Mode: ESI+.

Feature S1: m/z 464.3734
pic 57.071 intensité 14 "C4H9+", pic 74.097 intensité 100 "C4H12N+", pic 103.852 intensité 6, pic 110.879 intensité 6, pic 321.115 intensité 8, pic 447.179 intensité 6
Result: Tentative composition C28H50NO4+. Confidence 0.89. tR 13.6 min.

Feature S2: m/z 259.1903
pic 55.055 intensité 17 "C4H7+", pic 57.071 intensité 28 "C4H9+", pic 71.086 intensité 34 "C5H11+", pic 83.050 intensité 18 "C5H7O+", pic 101.060 intensité 100 "C5H9O2+", pic 111.044 intensité 67 "C6H7O2+", pic 129.055 intensité 85 "C6H9O3+", pic 147.065 intensité 42 "C6H11O4+", pic 219.999 intensité 10
Result: Likely Mono(2-ethylhexyl) adipate, CCCCC(CC)COC(=O)CCCCC(=O)O or a close isomer (C14H26O4, [M+H]+). Class: Fatty Acyls. Confidence 0.83. tR 13.6 min.
Possible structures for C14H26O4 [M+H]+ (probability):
  0.40 Mono(2-ethylhexyl) adipate, CCCCC(CC)COC(=O)CCCCC(=O)O
  0.04 Diisobutyl adipate, CC(C)COC(=O)CCCCC(=O)OCC(C)C
  0.56 something else

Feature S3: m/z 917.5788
pic 303.326 intensité 9, pic 465.228 intensité 28 "C28H33O6+", pic 479.245 intensité 19, pic 480.251 intensité 9, pic 491.207 intensité 8, pic 493.256 intensité 7, pic 501.227 intensité 8, pic 503.243 intensité 52, pic 521.257 intensité 21 "C32H33N4O3+", pic 537.249 intensité 11 "C29H35N3O7+•", pic 547.231 intensité 13, pic 551.265 intensité 100 "C33H35N4O4+", pic 552.274 intensité 32 "C33H36N4O4+•", pic 565.245 intensité 50 "C33H33N4O5+", pic 579.260 intensité 48, pic 606.246 intensité 9, pic 607.255 intensité 20 "C35H35N4O6+", pic 621.268 intensité 6, pic 639.281 intensité 49, pic 830.565 intensité 6, pic 885.538 intensité 11, pic 917.573 intensité 11 "precursor"
Result: Tentative composition C56H77N4O7+. Confidence 0.54. tR 13.6 min.
Possible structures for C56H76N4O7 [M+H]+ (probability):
  0.27 C=Cc1c(C)c2cc3nc(c4c5nc(cc6[nH]c(cc1[nH]2)c(C)c6CC)C(C)=C5C(=O)OC4(OC)C(=O)OC)C(CCC(=O)OCC=C(C)CCCC(C)CCCC(C)CCCC(C)C)C3C
  0.04 C=Cc1c2[nH]c(c1C)C=C1N=C(C(=C(O)C(=O)OC)C3=NC(=CC4=NC(=C2)C(C)=C4CC)C(C)=C3C(=O)OC)C(CCC(=O)OCC=C(C)CCCC(C)CCCC(C)CCCC(C)C)C1C
  0.69 something else

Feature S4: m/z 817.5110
pic 57.071 intensité 5 "C4H9+", pic 91.058 intensité 7 "C4H11S+", pic 219.088 intensité 17 "C9H15O6+", pic 219.113 intensité 8, pic 230.994 intensité 28, pic 249.003 intensité 8, pic 353.267 intensité 25 "C19H38NaO4+", pic 465.224 intensité 7, pic 487.232 intensité 9, pic 538.255 intensité 15, pic 538.366 intensité 5, pic 539.265 intensité 48, pic 544.704 intensité 6, pic 553.348 intensité 7, pic 591.495 intensité 100, pic 780.832 intensité 6
Result: Probably SQDG 32:0, C41H78O12S, as [M+Na]+. Another ion of the same compound would help confirm this. Confidence 0.78. tR 13.7 min.

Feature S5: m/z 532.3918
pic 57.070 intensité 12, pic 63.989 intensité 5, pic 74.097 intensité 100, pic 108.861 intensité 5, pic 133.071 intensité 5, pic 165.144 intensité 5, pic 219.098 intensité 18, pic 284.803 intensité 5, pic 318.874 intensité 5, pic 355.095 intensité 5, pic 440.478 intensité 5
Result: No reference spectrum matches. Formula: undetermined. Low-mass fragments fit 74.097 C4H12N+, 57.070 C4H9+. tR 13.8 min.

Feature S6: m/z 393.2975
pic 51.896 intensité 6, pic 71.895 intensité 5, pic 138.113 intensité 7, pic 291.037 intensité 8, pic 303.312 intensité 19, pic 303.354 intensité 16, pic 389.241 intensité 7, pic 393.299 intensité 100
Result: Composition C22H42NaO4+; not identified further. Another ion of the same compound would help confirm this. tR 13.8 min.

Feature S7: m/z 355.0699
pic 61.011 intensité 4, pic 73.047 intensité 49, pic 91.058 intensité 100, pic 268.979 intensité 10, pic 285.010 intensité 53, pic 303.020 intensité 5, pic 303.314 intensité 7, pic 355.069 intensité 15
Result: Reads as siloxane background ion. Confidence 0.95. tR 13.9 min.

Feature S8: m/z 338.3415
pic 55.055 intensité 34 "C4H7+", pic 57.071 intensité 70 "C4H9+", pic 67.055 intensité 20 "C5H7+", pic 69.070 intensité 93 "C5H9+", pic 71.086 intensité 52 "C5H11+", pic 81.070 intensité 48 "C6H9+", pic 83.086 intensité 100 "C6H11+", pic 85.102 intensité 28 "C6H13+", pic 95.086 intensité 46 "C7H11+", pic 97.065 intensité 26 "C6H9O+", pic 97.102 intensité 80 "C7H13+", pic 100.076 intensité 28 "C5H10NO+", pic 109.102 intensité 30 "C8H13+", pic 111.081 intensité 21 "C7H11O+", pic 111.117 intensité 39 "C8H15+", pic 114.092 intensité 27 "C6H12NO+", pic 121.101 intensité 28 "C9H13+", pic 135.117 intensité 33 "C10H15+", pic 149.132 intensité 21 "C11H17+", pic 303.305 intensité 25 "C22H39+ (loss of H2O + NH3)", pic 321.315 intensité 22 "C22H41O+ (loss of NH3)", pic 338.341 intensité 43 "precursor"
Result: Ion C22H44NO+, likely [M+H]+ of C22H43NO; structure open. Class: Fatty Acyls. Confidence 0.94. tR 13.9 min.

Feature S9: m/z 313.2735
pic 55.055 intensité 9 "C4H7+", pic 57.034 intensité 36 "C3H5O+", pic 57.071 intensité 100 "C4H9+", pic 67.055 intensité 15 "C5H7+", pic 69.071 intensité 18 "C5H9+", pic 71.086 intensité 88 "C5H11+", pic 81.070 intensité 25 "C6H9+", pic 83.086 intensité 23 "C6H11+", pic 85.102 intensité 48 "C6H13+", pic 89.060 intensité 7, pic 95.086 intensité 40 "C7H11+", pic 97.102 intensité 12 "C7H13+", pic 103.076 intensité 7 "C5H11O2+", pic 109.102 intensité 20 "C8H13+", pic 123.117 intensité 8 "C9H15+", pic 219.115 intensité 5, pic 257.248 intensité 8 "C16H33O2+ (loss of C3H4O)", pic 313.274 intensité 71 "precursor"
Result: Probably MG 16:0, C19H38O4, as [M+H-H2O]+. Confidence 0.84. tR 13.9 min.

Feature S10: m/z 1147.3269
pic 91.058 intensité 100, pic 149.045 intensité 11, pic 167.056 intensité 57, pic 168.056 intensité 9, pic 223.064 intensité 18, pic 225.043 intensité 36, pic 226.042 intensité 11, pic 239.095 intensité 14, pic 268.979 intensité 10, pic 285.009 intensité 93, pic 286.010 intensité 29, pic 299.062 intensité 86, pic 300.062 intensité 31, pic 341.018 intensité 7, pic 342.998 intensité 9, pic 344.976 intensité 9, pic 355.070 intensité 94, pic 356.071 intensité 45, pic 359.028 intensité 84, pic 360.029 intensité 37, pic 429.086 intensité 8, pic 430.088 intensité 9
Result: Reads as siloxane background ion. Confidence 0.95. tR 14.0 min.

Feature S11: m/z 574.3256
pic 57.034 intensité 4 "C3H5O+", pic 57.071 intensité 41 "C4H9+", pic 67.055 intensité 8 "C5H7+", pic 69.070 intensité 12 "C5H9+", pic 71.086 intensité 46 "C5H11+", pic 81.071 intensité 18 "C6H9+", pic 83.086 intensité 23 "C6H11+", pic 85.102 intensité 30 "C6H13+", pic 95.086 intensité 32 "C7H11+", pic 97.102 intensité 11 "C7H13+", pic 109.102 intensité 21 "C8H13+", pic 123.117 intensité 10 "C9H15+", pic 137.133 intensité 4 "C10H17+", pic 239.237 intensité 47 "C16H31O+", pic 257.248 intensité 10 "C16H33O2+", pic 303.347 intensité 7, pic 313.274 intensité 100
Result: Composition C25H52NO11S+; not identified further. Class: Glycerolipids. Confidence 0.98. tR 14.0 min.

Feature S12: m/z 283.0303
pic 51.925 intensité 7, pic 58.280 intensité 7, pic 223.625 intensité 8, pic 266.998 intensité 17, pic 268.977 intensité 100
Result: Reads as inorganic or metal-containing ion. A better scan would help confirm this. Confidence 0.78. tR 14.0 min.

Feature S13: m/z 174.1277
pic 69.946 intensité 1, pic 75.068 intensité 1, pic 106.066 intensité 3 "C7H8N+ (loss of C5H8)", pic 118.066 intensité 10 "C8H8N+ (loss of C4H8)", pic 132.081 intensité 26 "C9H10N+ (loss of C3H6)", pic 144.081 intensité 2 "C10H10N+ (loss of C2H6)", pic 145.088 intensité 6 "C10H11N+•", pic 146.096 intensité 4 "C10H12N+ (loss of C2H4)", pic 150.025 intensité 2, pic 158.097 intensité 3 "C11H12N+ (loss of CH4)", pic 159.104 intensité 7 "C11H13N+•", pic 169.035 intensité 5, pic 174.128 intensité 100 "precursor"
Result: [M+H]+ of C12H15N, probably 2,2,4-Trimethyl-1,2-dihydroquinoline, CC1=CC(C)(C)Nc2ccccc21. Class: Quinolines and derivatives. Confidence 0.85. tR 14.0 min.
Possible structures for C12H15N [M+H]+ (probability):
  0.85 2,2,4-Trimethyl-1,2-dihydroquinoline, CC1=CC(C)(C)Nc2ccccc21
  0.15 something else

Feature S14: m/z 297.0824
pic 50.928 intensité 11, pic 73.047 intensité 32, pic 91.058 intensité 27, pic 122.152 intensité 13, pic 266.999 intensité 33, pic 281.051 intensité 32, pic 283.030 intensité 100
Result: Probably not a sample metabolite as such: iron adduct ion, FeC10H25O4S+. Confidence 0.68. tR 14.1 min.

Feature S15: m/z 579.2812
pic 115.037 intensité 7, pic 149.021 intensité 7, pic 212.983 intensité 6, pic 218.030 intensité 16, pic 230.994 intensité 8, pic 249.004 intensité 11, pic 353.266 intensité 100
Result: Composition C25H48NaO11S+; not identified further. tR 14.2 min.

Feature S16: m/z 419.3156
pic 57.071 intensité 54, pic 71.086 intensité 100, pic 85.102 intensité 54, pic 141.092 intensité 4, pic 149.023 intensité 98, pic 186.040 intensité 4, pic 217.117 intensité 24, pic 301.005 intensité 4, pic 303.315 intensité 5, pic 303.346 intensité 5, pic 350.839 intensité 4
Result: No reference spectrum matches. Formula: undetermined. Low-mass fragments fit 149.023 C8H5O3+, 85.102 C6H13+, 71.086 C5H11+. tR 14.2 min.

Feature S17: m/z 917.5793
pic 465.227 intensité 24 "C26H31N3O5+•", pic 479.245 intensité 15, pic 480.251 intensité 7, pic 491.207 intensité 9 "C29H31O7+", pic 492.252 intensité 5 "C28H34N3O5+", pic 493.258 intensité 8, pic 503.244 intensité 58 "C31H35O6+", pic 521.254 intensité 20 "C31H37O7+", pic 537.255 intensité 10, pic 547.237 intensité 15, pic 551.266 intensité 100 "C33H35N4O4+", pic 552.273 intensité 35 "C30H38N3O7+", pic 565.245 intensité 46 "C33H33N4O5+", pic 579.261 intensité 48 "C34H35N4O5+", pic 580.268 intensité 4, pic 606.242 intensité 7, pic 607.255 intensité 17 "C35H35N4O6+", pic 621.270 intensité 6, pic 639.281 intensité 42, pic 830.562 intensité 4, pic 885.549 intensité 10, pic 917.576 intensité 6 "precursor"
Result: Tentative composition C56H77N4O7+. Confidence 0.54. tR 14.3 min.
Possible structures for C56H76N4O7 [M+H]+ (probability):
  0.27 C=Cc1c(C)c2cc3nc(c4c5nc(cc6[nH]c(cc1[nH]2)c(C)c6CC)C(C)=C5C(=O)OC4(OC)C(=O)OC)C(CCC(=O)OCC=C(C)CCCC(C)CCCC(C)CCCC(C)C)C3C
  0.04 C=Cc1c2[nH]c(c1C)C=C1N=C(C(=C(O)C(=O)OC)C3=NC(=CC4=NC(=C2)C(C)=C4CC)C(C)=C3C(=O)OC)C(CCC(=O)OCC=C(C)CCCC(C)CCCC(C)CCCC(C)C)C1C
  0.69 something else

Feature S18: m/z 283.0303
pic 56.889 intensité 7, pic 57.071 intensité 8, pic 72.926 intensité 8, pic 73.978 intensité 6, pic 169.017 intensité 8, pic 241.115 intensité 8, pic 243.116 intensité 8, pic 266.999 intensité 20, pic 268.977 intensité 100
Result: Reads as inorganic or metal-containing ion. A better scan would help confirm this. Confidence 0.78. tR 14.3 min.

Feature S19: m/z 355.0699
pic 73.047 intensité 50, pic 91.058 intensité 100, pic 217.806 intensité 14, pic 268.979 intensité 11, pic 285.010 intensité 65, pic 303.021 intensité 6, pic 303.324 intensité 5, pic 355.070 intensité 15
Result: Reads as siloxane background ion. Confidence 0.95. tR 14.4 min.

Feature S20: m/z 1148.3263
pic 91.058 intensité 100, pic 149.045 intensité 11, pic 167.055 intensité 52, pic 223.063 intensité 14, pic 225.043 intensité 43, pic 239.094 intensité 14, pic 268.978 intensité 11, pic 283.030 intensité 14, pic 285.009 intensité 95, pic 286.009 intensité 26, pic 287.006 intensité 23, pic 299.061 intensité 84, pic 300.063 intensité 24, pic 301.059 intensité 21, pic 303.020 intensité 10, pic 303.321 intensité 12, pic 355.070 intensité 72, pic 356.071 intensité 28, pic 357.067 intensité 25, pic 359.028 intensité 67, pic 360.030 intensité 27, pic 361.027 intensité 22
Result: Reads as siloxane background ion. Confidence 0.95. tR 14.5 min.

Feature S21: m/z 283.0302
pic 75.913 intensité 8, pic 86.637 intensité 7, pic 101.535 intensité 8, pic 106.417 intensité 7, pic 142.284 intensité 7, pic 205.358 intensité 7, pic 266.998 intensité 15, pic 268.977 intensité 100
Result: Reads as inorganic or metal-containing ion. A better scan would help confirm this. Confidence 0.78. tR 14.5 min.

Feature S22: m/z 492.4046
pic 57.071 intensité 11 "C4H9+", pic 74.097 intensité 100, pic 83.963 intensité 6, pic 134.050 intensité 6, pic 291.022 intensité 5, pic 303.346 intensité 16, pic 342.680 intensité 6
Result: Tentative composition C30H54NO4+. A better scan would help confirm this. Confidence 0.70. tR 14.5 min.

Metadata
Organism or sample type: Synechococcus sp. PCC 7502
MS platform: Q Exactive HF
Extract: solid phase extraction
Setting: shaking flask culture
Material: culture supernatant
Dataset: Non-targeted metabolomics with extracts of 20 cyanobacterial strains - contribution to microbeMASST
